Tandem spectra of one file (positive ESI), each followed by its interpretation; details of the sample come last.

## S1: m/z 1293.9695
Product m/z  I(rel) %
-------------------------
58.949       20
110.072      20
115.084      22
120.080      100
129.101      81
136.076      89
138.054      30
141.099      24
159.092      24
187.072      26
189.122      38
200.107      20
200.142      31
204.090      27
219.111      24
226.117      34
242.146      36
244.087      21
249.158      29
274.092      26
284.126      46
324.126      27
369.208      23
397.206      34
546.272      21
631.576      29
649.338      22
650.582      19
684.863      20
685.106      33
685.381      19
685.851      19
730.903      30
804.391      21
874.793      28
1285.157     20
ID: Fragments with one fitting formula: 136.076 C8H10NO+. Often a marker: 136.076 (tyrosine immonium); isomers are possible. RT 6.8 min.

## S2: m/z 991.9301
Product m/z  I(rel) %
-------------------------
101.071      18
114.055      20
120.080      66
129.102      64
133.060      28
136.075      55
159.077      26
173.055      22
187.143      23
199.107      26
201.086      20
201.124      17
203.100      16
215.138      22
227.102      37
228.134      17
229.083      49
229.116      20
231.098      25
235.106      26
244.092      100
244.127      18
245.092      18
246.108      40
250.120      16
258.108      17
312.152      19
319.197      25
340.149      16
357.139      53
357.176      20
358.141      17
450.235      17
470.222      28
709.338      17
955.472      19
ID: Fragments with one fitting formula: 114.055 C5H8NO2+, 101.071 C4H9N2O+. RT 7.0 min.

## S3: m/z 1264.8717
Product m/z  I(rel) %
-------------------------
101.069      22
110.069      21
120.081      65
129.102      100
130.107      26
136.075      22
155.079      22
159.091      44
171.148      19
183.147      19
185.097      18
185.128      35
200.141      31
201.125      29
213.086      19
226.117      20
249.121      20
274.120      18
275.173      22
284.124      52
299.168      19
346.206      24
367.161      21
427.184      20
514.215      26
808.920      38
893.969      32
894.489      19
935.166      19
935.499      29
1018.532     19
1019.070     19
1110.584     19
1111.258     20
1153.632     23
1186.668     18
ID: Fragments with one fitting formula: 101.069 C4H9N2O+. RT 7.0 min.

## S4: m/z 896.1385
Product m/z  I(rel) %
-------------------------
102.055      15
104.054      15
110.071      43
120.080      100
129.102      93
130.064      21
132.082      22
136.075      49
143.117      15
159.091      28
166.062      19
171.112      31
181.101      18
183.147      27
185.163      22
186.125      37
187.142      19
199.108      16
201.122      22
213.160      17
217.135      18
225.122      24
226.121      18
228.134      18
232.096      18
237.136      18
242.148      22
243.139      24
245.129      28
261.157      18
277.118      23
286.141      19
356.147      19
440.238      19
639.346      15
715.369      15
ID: Fragments with one fitting formula: 159.091 C10H11N2+, 102.055 C4H8NO2+. Often a marker: 159.091 (tryptophan immonium); isomers are possible. RT 6.8 min.

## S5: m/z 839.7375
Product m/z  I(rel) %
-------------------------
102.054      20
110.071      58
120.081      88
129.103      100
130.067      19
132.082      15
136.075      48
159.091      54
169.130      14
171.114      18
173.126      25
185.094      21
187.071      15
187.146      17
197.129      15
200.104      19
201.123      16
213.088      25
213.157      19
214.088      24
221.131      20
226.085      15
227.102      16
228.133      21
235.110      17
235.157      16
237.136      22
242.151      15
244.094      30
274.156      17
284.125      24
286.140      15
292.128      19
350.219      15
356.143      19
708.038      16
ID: Fragments with one fitting formula: 102.054 C4H8NO2+. RT 6.9 min.

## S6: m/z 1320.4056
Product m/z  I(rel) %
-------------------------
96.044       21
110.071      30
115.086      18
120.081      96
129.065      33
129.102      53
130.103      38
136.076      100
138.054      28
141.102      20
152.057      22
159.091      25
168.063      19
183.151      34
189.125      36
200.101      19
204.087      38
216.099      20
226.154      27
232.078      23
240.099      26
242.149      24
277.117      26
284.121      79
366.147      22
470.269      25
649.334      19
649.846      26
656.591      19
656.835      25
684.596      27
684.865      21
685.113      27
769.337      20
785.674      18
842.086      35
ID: Fragments with one fitting formula: 115.086 C5H11N2O+. RT 6.8 min.

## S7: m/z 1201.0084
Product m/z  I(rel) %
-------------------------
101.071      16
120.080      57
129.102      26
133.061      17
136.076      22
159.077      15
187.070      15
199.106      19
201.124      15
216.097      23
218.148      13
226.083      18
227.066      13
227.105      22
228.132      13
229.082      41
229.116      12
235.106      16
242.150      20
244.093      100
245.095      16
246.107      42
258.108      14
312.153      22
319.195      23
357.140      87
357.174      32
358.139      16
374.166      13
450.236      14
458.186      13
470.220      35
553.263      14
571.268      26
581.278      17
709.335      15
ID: Fragments with one fitting formula: 136.076 C8H10NO+, 101.071 C4H9N2O+. Often a marker: 136.076 (tyrosine immonium); isomers are possible. RT 7.0 min.

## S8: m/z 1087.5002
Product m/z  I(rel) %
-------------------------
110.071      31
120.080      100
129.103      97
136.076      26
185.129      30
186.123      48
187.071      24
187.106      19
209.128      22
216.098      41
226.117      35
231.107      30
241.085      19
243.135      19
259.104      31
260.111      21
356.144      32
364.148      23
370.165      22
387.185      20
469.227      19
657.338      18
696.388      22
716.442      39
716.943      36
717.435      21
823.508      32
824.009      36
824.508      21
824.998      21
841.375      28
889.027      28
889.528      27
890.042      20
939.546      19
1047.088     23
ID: No confident match or formula. RT 6.9 min.

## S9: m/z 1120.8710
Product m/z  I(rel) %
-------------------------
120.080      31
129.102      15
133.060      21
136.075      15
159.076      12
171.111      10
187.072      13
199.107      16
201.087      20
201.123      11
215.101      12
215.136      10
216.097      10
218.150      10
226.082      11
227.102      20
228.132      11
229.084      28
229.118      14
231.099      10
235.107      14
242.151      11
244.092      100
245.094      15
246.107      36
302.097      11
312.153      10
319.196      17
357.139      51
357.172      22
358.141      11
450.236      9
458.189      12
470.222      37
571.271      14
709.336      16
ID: No annotation. RT 6.9 min.

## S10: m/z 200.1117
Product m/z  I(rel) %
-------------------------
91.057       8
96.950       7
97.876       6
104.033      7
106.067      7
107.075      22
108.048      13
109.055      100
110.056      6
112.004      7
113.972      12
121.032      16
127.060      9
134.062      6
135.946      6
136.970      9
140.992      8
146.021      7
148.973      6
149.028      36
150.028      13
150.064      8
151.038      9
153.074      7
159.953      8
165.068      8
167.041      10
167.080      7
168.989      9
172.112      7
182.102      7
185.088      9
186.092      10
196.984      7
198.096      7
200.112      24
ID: Not annotated. RT 6.7 min.

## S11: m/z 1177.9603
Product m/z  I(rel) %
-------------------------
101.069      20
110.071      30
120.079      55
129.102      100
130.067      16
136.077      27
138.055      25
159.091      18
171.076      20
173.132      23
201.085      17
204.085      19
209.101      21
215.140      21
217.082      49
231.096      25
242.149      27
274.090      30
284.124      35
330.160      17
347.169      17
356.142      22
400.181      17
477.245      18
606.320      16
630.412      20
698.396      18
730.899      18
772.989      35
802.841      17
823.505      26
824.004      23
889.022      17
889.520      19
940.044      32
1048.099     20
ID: Fragments with one fitting formula: 173.132 C13H17+, 101.069 C4H9N2O+. RT 6.9 min.

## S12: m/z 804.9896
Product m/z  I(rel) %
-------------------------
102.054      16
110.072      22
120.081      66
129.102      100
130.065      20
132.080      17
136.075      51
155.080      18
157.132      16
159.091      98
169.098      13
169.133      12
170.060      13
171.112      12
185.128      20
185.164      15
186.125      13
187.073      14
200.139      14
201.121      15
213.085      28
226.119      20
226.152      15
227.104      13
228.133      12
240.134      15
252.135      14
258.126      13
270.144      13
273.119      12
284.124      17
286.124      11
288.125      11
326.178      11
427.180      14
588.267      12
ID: Fragments with one fitting formula: 132.080 C9H10N+, 130.065 C9H8N+, 102.054 C4H8NO2+. Often a marker: 130.065 (indole methylene); isomers are possible. RT 7.0 min.

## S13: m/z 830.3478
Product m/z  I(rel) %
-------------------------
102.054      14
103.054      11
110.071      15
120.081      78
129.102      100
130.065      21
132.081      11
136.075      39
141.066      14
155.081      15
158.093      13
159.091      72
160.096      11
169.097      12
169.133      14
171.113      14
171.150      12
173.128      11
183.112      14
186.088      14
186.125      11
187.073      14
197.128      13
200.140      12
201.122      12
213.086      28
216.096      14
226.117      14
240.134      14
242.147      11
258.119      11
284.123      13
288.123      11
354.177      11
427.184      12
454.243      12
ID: Fragments with one fitting formula: 171.150 C9H19N2O+, 159.091 C10H11N2+, 132.081 C9H10N+, 130.065 C9H8N+, 103.054 C8H7+, 102.054 C4H8NO2+. Often a marker: 159.091 (tryptophan immonium), 130.065 (indole methylene); isomers are possible. RT 7.0 min.

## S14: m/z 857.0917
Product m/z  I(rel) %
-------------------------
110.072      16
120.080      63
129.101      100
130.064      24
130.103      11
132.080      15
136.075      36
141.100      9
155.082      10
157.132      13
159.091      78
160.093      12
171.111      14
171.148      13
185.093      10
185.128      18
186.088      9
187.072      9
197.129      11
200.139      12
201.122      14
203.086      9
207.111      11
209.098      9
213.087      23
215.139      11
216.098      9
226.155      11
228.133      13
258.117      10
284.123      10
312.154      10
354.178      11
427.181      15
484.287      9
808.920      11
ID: Fragments with one fitting formula: 159.091 C10H11N2+, 130.064 C9H8N+. Often a marker: 159.091 (tryptophan immonium), 130.064 (indole methylene); isomers are possible. RT 7.0 min.

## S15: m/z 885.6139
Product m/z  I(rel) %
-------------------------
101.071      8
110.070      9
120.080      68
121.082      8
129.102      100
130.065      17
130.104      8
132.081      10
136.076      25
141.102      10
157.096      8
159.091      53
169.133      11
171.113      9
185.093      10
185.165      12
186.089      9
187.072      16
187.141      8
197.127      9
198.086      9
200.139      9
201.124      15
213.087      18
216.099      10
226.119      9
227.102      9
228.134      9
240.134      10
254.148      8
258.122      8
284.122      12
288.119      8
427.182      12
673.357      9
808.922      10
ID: Fragments with one fitting formula: 132.081 C9H10N+, 130.065 C9H8N+, 101.071 C4H9N2O+. Often a marker: 130.065 (indole methylene); isomers are possible. RT 7.0 min.

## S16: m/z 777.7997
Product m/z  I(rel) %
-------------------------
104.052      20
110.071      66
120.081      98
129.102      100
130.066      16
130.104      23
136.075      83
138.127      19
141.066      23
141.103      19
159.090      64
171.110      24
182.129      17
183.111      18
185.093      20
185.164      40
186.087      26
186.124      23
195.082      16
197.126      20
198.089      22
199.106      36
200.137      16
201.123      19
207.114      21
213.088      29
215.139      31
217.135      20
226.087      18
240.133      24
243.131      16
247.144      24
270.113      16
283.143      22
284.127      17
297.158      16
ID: Fragments with one fitting formula: 138.127 C9H16N+. RT 7.0 min.

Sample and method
Sample origin: Homo sapiens
Instrument: maXis
This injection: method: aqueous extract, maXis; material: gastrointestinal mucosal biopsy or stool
Dataset: Human dataset
